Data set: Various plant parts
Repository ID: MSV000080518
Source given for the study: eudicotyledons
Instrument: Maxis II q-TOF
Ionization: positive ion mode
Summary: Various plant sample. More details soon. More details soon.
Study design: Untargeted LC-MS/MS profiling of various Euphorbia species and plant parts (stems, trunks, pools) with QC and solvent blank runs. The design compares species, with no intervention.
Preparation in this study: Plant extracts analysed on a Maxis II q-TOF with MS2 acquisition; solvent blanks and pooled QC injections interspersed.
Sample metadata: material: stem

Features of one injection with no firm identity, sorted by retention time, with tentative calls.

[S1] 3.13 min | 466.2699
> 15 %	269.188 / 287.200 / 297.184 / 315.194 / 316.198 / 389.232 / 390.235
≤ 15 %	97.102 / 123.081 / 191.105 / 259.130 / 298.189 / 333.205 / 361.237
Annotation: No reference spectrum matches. Tentative formulas, best first: C27H36N3O4+ (100% of fragment height); C25H41NO5P+ (100% of fragment height). Fragments with one fitting formula: 97.102 C7H13+.

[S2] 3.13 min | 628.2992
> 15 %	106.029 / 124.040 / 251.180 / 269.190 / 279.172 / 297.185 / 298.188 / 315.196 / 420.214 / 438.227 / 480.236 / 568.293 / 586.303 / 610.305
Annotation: Best ion formula, uncertain: C30H46NO13+. A better scan would help confirm this. Confidence 0.52.
Peaks:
- m/z 251.180 C19H23+
- m/z 269.190 C19H25O+
- m/z 279.172 C20H23O+
- m/z 297.185 C20H25O2+
- m/z 315.196 C20H27O3+
- m/z 438.227 C19H36NO10+ loss of C11H10O3
- m/z 480.236 C28H34NO6+ loss of C2H12O7

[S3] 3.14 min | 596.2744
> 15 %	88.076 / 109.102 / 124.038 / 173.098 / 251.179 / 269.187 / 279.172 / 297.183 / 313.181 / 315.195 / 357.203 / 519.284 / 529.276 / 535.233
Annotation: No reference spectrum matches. No confident formula. Fragments with one fitting formula: 109.102 C8H13+, 88.076 C4H10NO+.

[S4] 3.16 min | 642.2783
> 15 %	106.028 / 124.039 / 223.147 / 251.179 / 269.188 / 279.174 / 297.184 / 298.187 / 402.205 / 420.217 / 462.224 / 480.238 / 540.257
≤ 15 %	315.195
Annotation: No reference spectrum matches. Tentative formulas, best first: C30H44NO14+ (100% of fragment height).

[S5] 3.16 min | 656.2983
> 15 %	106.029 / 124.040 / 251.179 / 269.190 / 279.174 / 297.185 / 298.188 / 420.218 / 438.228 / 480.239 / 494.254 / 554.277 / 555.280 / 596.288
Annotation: Ion C35H46NO11+, likely [M+H]+ of C35H45NO11; structure open. A better scan would help confirm this. Confidence 0.73.
Chance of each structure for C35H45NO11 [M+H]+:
- C=C1CC(OC(C)=O)C(OC(=O)c2cccnc2)C(C)(C)C=CC(C)C(=O)C2(OC(C)=O)CC(C)C(OC(=O)CC)C2C1OC(C)=O: 33%
- not listed: 67%
Peaks:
- m/z 106.029 C6H4NO+
- m/z 124.040 C6H6NO2+
- m/z 251.179 C19H23+
- m/z 269.190 C19H25O+
- m/z 279.174 C20H23O+
- m/z 297.185 C20H25O2+
- m/z 494.254 C29H36NO6+ loss of C6H10O5
- m/z 554.277 C31H40NO8+ loss of C4H6O3
- m/z 596.288 C33H42NO9+ loss of C2H4O2

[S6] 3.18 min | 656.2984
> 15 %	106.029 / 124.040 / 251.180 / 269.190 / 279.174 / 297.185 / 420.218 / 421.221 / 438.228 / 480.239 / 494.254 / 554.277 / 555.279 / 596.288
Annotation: Best ion formula, uncertain: C35H46NO11+. A better scan would help confirm this. Confidence 0.83.
Chance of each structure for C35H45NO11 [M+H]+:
- C=C1CC(OC(C)=O)C(OC(=O)c2cccnc2)C(C)(C)C=CC(C)C(=O)C2(OC(C)=O)CC(C)C(OC(=O)CC)C2C1OC(C)=O: 29%
- not listed: 71%
Peaks:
- m/z 106.029 C6H4NO+
- m/z 124.040 C6H6NO2+
- m/z 251.180 C19H23+
- m/z 269.190 C19H25O+
- m/z 279.174 C20H23O+
- m/z 297.185 C20H25O2+
- m/z 494.254 C29H36NO6+ loss of C6H10O5
- m/z 554.277 C31H40NO8+ loss of C4H6O3
- m/z 596.288 C33H42NO9+ loss of C2H4O2

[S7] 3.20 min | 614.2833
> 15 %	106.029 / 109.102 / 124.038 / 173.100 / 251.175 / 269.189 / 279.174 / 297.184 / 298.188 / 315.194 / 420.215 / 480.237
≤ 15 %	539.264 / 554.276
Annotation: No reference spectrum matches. Tentative formulas, best first: C29H44NO13+ (96% of fragment height). Fragments with one fitting formula: 109.102 C8H13+.

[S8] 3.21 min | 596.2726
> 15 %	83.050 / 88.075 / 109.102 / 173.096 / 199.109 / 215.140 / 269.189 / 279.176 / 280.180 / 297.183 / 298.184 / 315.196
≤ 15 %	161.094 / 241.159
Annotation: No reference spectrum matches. No confident formula. Fragments with one fitting formula: 109.102 C8H13+, 88.075 C4H10NO+.
